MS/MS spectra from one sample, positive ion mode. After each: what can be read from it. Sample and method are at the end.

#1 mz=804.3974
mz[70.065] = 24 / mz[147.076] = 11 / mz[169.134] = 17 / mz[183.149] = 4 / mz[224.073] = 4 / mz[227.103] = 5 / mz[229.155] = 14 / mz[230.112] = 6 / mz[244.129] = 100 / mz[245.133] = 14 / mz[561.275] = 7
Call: Tentative composition C41H54N7O10+. This ion alone may not settle the call. It comes off at 7.4 min.
Peak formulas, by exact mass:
- 70.065 = C4H8N+
- 147.076 = C5H11N2O3+
- 169.134 = C9H17N2O+
- 561.275 = C36H37N2O4+

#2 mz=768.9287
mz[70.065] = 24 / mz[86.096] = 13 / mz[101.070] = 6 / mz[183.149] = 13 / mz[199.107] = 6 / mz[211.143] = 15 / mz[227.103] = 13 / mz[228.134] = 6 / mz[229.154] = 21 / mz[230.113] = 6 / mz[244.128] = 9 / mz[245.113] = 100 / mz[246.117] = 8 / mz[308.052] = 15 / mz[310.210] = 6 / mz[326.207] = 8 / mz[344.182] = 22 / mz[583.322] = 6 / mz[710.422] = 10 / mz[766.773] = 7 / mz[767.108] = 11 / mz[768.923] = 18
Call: Small ions: 101.070 C4H9N2O+, 86.096 C5H12N+, 70.065 C4H8N+. Possible markers: 70.065 (proline immonium). It comes off at 7.5 min.

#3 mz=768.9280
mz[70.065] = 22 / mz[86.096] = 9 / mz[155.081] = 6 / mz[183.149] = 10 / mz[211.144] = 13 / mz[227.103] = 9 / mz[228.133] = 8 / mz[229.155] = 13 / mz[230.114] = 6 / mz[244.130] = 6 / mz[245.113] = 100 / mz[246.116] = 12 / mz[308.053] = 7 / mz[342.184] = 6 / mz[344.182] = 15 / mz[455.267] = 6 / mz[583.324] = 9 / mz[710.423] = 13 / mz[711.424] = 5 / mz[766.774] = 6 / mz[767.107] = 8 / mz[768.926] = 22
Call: Small ions: 86.096 C5H12N+, 70.065 C4H8N+. Possible markers: 70.065 (proline immonium). It comes off at 7.5 min.

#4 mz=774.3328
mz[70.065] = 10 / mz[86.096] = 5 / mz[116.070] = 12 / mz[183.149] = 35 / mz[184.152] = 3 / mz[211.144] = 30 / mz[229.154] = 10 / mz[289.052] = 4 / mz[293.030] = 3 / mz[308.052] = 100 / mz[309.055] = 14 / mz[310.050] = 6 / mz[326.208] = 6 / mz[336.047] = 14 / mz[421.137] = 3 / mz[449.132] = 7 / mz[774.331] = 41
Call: Small ions: 116.070 C5H10NO2+, 70.065 C4H8N+. It comes off at 7.6 min.

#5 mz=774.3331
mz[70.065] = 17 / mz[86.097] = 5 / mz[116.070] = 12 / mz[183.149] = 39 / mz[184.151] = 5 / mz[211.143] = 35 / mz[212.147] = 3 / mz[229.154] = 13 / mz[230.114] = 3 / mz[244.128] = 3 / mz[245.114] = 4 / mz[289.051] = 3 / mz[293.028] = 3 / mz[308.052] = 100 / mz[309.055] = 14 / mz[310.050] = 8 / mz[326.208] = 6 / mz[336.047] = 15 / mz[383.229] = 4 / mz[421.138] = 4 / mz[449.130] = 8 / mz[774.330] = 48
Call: Small ions: 116.070 C5H10NO2+, 86.097 C5H12N+, 70.065 C4H8N+. Possible markers: 70.065 (proline immonium). It comes off at 7.6 min.

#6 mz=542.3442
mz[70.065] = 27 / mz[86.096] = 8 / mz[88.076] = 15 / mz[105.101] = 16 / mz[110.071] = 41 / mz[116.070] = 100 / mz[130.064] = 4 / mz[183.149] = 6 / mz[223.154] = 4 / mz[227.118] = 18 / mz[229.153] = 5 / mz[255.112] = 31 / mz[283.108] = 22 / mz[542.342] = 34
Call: Ranked ion formulas (unconfirmed): C27H48N3O8+, score 0.25. Small ions: 116.070 C5H10NO2+, 110.071 C5H8N3+, 105.101 C4H13N2O+, 88.076 C4H10NO+, 86.096 C5H12N+, 70.065 C4H8N+. Possible markers: 110.071 (histidine immonium), 70.065 (proline immonium). It comes off at 7.9 min.

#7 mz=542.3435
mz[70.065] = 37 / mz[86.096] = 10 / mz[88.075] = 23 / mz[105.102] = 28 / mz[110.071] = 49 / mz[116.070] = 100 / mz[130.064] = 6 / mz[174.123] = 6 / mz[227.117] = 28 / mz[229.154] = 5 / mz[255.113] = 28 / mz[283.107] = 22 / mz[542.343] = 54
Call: Ranked ion formulas (unconfirmed): C27H48N3O8+, score 0.38. Small ions: 174.123 C7H16N3O2+, 130.064 C9H8N+, 116.070 C5H10NO2+, 110.071 C5H8N3+, 105.102 C4H13N2O+, 88.075 C4H10NO+, 86.096 C5H12N+, 70.065 C4H8N+. Possible markers: 110.071 (histidine immonium), 70.065 (proline immonium). It comes off at 7.9 min.

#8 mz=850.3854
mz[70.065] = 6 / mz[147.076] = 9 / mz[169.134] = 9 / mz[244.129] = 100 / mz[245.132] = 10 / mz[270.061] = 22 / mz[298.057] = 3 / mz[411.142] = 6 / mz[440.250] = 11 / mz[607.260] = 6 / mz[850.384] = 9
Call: Small ions: 169.134 C9H17N2O+, 147.076 C5H11N2O3+, 70.065 C4H8N+. It comes off at 8.0 min.

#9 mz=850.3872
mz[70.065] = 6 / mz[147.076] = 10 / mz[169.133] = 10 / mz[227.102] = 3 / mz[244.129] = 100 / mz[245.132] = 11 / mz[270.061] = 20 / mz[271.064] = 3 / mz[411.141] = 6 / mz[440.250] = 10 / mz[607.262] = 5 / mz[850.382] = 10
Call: Small ions: 147.076 C5H11N2O3+, 70.065 C4H8N+. It comes off at 8.0 min.

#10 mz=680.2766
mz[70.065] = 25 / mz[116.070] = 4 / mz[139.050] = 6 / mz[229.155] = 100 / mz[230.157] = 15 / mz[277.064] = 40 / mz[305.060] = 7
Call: Small ions: 139.050 C6H7N2O2+, 70.065 C4H8N+. Possible markers: 70.065 (proline immonium). It comes off at 8.1 min.

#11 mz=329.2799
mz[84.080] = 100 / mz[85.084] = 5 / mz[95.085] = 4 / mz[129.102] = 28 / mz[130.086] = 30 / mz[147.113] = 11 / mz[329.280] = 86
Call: [M+H]+ of C18H36N2O3; a weak lead is Lauroyl Lysine, CCCCCCCCCCCC(=O)NCCCCC(N)C(=O)O or something close to it. Likely class: Carboxylic acids and derivatives. It comes off at 8.1 min.
Peak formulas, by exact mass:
- 84.080 = C5H10N+
- 95.085 = C7H11+
- 129.102 = C6H13N2O+
- 130.086 = C6H12NO2+
- 147.113 = C6H15N2O2+
- 329.280 = precursor
Candidates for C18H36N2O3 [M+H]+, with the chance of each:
- Lauroyl Lysine, CCCCCCCCCCCC(=O)NCCCCC(N)C(=O)O 64%
- Lys-C12:0, CCCCCCCCCCCC(=O)NC(CCCCN)C(=O)O 10%
- none of these 26%

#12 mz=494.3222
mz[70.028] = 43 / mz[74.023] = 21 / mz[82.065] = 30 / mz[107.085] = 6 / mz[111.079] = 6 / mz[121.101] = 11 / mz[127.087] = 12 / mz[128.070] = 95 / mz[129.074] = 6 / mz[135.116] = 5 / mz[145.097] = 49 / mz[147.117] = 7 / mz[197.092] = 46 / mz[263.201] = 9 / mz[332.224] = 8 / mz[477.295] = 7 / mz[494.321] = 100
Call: Tentative composition C26H44N3O6+. It comes off at 8.2 min.
Peak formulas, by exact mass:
- 70.028 = C3H4NO+
- 74.023 = C2H4NO2+
- 82.065 = C5H8N+
- 107.085 = C8H11+
- 121.101 = C9H13+
- 127.087 = C6H11N2O+
- 128.070 = C6H10NO2+
- 135.116 = C10H15+
- 145.097 = C6H13N2O2+
- 147.117 = C11H15+
- 197.092 = C9H13N2O3+
- 263.201 = C17H27O2+
- 477.295 = C26H41N2O6+ (NH3 lost)
- 494.321 = precursor

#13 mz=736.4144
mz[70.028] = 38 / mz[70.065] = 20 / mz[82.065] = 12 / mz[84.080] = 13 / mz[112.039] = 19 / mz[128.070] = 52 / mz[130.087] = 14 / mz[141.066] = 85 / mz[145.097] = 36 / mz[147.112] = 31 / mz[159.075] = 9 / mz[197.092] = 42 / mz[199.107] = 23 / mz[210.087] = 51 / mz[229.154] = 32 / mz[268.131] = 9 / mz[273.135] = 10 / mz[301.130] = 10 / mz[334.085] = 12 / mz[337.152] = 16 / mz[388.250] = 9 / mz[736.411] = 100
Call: Small ions: 159.075 C6H11N2O3+, 147.112 C6H15N2O2+, 145.097 C6H13N2O2+, 141.066 C6H9N2O2+, 130.087 C6H12NO2+, 112.039 C5H6NO2+, 84.080 C5H10N+, 82.065 C5H8N+, 70.065 C4H8N+, 70.028 C3H4NO+. Possible markers: 70.065 (proline immonium). It comes off at 8.3 min.

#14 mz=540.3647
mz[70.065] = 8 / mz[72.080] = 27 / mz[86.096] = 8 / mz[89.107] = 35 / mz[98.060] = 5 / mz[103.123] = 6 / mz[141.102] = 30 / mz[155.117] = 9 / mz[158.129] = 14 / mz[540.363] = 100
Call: Ranked ion formulas (unconfirmed): C28H50N3O7+, score 0.41. Small ions: 141.102 C7H13N2O+, 103.123 C5H15N2+, 89.107 C4H13N2+, 86.096 C5H12N+, 72.080 C4H10N+, 70.065 C4H8N+. Possible markers: 86.096 (leucine or isoleucine immonium), 70.065 (proline immonium). It comes off at 8.3 min.

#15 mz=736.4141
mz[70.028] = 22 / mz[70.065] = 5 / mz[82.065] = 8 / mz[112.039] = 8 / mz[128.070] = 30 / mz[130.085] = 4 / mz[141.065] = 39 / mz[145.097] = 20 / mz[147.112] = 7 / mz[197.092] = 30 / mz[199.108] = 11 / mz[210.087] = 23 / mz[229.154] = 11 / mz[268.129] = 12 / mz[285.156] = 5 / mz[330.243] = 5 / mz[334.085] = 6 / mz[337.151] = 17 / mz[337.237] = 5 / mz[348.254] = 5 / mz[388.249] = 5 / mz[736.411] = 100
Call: Small ions: 147.112 C6H15N2O2+, 145.097 C6H13N2O2+, 141.065 C6H9N2O2+, 112.039 C5H6NO2+, 82.065 C5H8N+, 70.065 C4H8N+, 70.028 C3H4NO+. It comes off at 8.3 min.

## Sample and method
Species: Burkholderia
Mass spectrometer: impact
Time: 48 h
Strain: Burkholderia cenocepacia C5424
Extract: solid-phase extraction
Medium: LB
Project: Burkholderia trimethoprim LB
